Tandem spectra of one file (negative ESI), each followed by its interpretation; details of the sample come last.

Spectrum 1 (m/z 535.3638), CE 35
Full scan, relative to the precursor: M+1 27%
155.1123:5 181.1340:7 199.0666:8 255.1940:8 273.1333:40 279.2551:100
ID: Ion formula probably C31H51O7-. A better scan would help confirm this. Much of the strong signal is not assigned to this ion. RT 102.9 min.

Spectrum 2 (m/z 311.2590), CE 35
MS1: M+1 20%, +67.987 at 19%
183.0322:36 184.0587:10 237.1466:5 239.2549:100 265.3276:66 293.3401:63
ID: Ion formula probably C19H35O3-. A better scan would help confirm this. Much of the strong signal is not assigned to this ion. RT 101.5 min.

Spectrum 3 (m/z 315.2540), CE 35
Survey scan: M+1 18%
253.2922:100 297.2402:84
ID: Ion formula probably C18H35O4-. Much of the strong signal is not assigned to this ion. RT 101.5 min.

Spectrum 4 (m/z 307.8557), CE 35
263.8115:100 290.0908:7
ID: Reads as inorganic or metal-containing ion. (p = 0.65). RT 105.5 min.

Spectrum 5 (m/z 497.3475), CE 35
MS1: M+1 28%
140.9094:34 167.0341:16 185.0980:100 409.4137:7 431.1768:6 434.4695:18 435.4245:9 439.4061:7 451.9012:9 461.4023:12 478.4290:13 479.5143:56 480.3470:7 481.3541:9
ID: Ion formula probably C28H49O7-. Much of the strong signal is not assigned to this ion. RT 102.8 min.

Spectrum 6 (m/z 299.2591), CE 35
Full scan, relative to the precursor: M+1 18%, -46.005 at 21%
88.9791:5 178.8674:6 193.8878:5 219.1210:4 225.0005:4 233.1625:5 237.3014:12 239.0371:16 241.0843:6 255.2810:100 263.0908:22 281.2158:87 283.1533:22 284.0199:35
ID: Ion formula probably C18H35O3-. Much of the strong signal is not assigned to this ion. RT 101.8 min.

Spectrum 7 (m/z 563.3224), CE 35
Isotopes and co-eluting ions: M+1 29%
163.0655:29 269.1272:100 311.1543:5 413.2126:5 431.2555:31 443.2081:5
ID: Formula candidates: C26H52N4O3PS2- (score 0.36, explains 76%). RT 102.1 min.

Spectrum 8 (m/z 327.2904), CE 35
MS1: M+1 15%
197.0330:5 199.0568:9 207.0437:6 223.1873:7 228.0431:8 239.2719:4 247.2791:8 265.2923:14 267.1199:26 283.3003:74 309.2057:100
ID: Ion formula probably C20H39O3-. Much of the strong signal is not assigned to this ion. RT 104.6 min.

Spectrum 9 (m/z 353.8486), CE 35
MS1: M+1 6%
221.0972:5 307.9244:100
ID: Reads as inorganic or metal-containing ion. (p = 0.65). RT 105.3 min.

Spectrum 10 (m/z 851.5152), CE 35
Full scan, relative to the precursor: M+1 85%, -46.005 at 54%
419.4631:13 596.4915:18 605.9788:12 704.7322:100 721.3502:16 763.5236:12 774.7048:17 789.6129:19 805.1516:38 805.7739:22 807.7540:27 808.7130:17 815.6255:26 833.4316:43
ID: Ion formula probably C46H75O14-. Much of the strong signal is not assigned to this ion. RT 101.6 min.

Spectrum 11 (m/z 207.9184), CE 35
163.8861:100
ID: Reads as inorganic or metal-containing ion. (p = 0.65). RT 105.5 min.

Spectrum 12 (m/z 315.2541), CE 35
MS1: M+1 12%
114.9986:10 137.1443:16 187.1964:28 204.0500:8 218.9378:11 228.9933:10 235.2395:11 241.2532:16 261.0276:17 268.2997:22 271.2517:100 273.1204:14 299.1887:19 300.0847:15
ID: Ion formula probably C18H35O4-. Much of the strong signal is not assigned to this ion. RT 102.1 min.

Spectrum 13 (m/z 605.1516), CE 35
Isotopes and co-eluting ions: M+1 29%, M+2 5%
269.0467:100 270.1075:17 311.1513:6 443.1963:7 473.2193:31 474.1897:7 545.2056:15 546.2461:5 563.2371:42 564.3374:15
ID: Ion formula probably C28H29O15-. A better scan would help confirm this. RT 105.2 min.

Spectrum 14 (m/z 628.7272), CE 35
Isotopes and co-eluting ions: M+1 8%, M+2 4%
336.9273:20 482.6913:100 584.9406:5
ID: Reads as inorganic or metal-containing ion. (p = 0.65). RT 105.2 min.

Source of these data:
Listed for the study as a whole: Petroselinum crispum, blank sample
MS platform: LTQ-FT (Thermo Fisher Scientific)
This injection: organism: Petroselinum crispum; cultivar: Paramount; tissue: shoot; treatment: cultivation shelf grown
Dataset: LC-MS analysis of parsley
Accession: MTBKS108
